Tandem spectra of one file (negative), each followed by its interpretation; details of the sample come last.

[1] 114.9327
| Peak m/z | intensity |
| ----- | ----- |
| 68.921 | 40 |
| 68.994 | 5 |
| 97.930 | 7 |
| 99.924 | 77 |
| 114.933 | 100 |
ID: Likely inorganic or metal-containing ion. Estimated probability 0.80. It comes off at 2.3 min. Energy setting: 21.5.

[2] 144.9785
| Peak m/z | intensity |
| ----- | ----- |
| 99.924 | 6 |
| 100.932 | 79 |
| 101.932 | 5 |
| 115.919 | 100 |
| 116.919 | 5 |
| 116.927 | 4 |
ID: Likely inorganic or metal-containing ion. Estimated probability 0.80. The spectrum may be mixed. It comes off at 2.4 min. Energy setting: 21.5.

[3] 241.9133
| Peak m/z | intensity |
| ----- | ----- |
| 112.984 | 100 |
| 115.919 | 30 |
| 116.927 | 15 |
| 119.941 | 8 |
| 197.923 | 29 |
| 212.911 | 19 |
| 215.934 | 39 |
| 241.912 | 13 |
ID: Likely inorganic or metal-containing ion. Estimated probability 0.80. It comes off at 2.5 min. Energy setting: 21.5.

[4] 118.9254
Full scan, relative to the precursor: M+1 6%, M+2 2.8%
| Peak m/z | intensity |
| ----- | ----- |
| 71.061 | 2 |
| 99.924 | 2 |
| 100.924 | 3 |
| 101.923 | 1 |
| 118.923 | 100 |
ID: Likely inorganic or metal-containing ion. Estimated probability 0.80. It comes off at 2.4 min. Energy setting: 21.5.

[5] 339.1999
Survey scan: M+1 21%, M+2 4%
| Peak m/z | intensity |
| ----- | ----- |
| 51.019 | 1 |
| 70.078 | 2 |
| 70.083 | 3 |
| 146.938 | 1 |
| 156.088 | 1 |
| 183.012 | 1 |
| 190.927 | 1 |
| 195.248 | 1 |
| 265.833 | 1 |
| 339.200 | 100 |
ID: Ion formula probably C19H31O3S-. This scan alone may not settle the call. It comes off at 2.5 min. Energy setting: 21.5.

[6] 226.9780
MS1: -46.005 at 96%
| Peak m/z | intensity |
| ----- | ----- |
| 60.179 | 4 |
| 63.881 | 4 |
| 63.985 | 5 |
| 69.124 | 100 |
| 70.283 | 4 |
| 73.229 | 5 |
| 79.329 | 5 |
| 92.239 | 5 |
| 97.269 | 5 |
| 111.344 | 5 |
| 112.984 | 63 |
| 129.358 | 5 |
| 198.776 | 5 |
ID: Likely inorganic or metal-containing ion. This scan alone may not settle the call. Estimated probability 0.78. It comes off at 2.4 min. Energy setting: 21.5.

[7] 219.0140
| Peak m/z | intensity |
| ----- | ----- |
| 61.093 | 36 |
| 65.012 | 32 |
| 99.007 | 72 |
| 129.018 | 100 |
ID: Likely inorganic or metal-containing ion. This scan alone may not settle the call. Estimated probability 0.78. It comes off at 2.3 min. Energy setting: 21.5.

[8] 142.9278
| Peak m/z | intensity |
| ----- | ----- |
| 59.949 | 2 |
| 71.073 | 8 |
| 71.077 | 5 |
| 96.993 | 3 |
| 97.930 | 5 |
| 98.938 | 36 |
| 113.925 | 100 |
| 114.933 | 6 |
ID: Likely inorganic or metal-containing ion. This scan alone may not settle the call. Estimated probability 0.78. It comes off at 2.4 min. Energy setting: 21.5.

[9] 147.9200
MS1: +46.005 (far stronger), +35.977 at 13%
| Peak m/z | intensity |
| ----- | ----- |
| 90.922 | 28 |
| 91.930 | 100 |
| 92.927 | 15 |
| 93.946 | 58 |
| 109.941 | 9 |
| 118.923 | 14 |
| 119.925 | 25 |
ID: Likely inorganic or metal-containing ion. Estimated probability 0.80. It comes off at 2.3 min. Energy setting: 21.5.

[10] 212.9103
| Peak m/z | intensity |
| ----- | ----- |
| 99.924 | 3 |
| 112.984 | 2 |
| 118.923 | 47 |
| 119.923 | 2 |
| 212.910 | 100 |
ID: Likely inorganic or metal-containing ion. Estimated probability 0.80. It comes off at 2.3 min. Energy setting: 21.5.

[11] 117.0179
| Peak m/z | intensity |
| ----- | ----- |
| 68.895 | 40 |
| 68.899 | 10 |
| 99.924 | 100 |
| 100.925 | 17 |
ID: Likely inorganic or metal-containing ion. Estimated probability 0.80. The spectrum may be mixed. It comes off at 2.4 min. Energy setting: 21.5.

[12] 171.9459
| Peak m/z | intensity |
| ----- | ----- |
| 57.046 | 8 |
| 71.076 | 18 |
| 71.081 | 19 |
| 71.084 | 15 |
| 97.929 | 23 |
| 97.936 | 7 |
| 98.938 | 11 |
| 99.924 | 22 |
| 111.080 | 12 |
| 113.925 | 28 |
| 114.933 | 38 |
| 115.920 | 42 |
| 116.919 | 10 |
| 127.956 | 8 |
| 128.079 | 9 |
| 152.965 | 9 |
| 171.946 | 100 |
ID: Likely inorganic or metal-containing ion. Estimated probability 0.80. It comes off at 2.3 min. Energy setting: 21.5.

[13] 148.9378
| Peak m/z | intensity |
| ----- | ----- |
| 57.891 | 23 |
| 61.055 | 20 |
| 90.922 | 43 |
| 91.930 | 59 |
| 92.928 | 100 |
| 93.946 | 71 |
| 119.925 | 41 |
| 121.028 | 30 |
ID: Likely inorganic or metal-containing ion. Estimated probability 0.80. The spectrum may be mixed. It comes off at 2.3 min. Energy setting: 21.5.

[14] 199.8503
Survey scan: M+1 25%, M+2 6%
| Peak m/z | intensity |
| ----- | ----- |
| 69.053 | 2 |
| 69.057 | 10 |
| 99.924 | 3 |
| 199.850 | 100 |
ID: Likely inorganic or metal-containing ion. This scan alone may not settle the call. Estimated probability 0.78. It comes off at 2.4 min. Energy setting: 21.5.

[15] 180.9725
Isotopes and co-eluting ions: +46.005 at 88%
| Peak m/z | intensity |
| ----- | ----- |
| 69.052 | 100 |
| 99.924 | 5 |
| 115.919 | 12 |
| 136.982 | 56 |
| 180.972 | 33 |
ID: Likely inorganic or metal-containing ion. This scan alone may not settle the call. Estimated probability 0.78. It comes off at 2.4 min. Energy setting: 21.5.

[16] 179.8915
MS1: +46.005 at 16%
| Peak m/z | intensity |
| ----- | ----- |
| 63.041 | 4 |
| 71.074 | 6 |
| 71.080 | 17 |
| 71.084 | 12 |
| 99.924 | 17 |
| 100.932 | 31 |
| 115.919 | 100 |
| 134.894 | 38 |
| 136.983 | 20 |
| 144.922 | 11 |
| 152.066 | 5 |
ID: Likely inorganic or metal-containing ion. Estimated probability 0.80. It comes off at 2.3 min. Energy setting: 21.5.

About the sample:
Species: Solanum lycopersicum
Instrument: Thermo Q Exactive Plus Orbitrap
Preparation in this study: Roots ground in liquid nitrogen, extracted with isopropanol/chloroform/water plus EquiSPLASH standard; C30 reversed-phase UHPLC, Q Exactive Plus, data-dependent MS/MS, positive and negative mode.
Method: C30 reversed phase, negative mode
Strain: Moneymaker
Material: roots
Treatment: control (no waterlogging)
Extract: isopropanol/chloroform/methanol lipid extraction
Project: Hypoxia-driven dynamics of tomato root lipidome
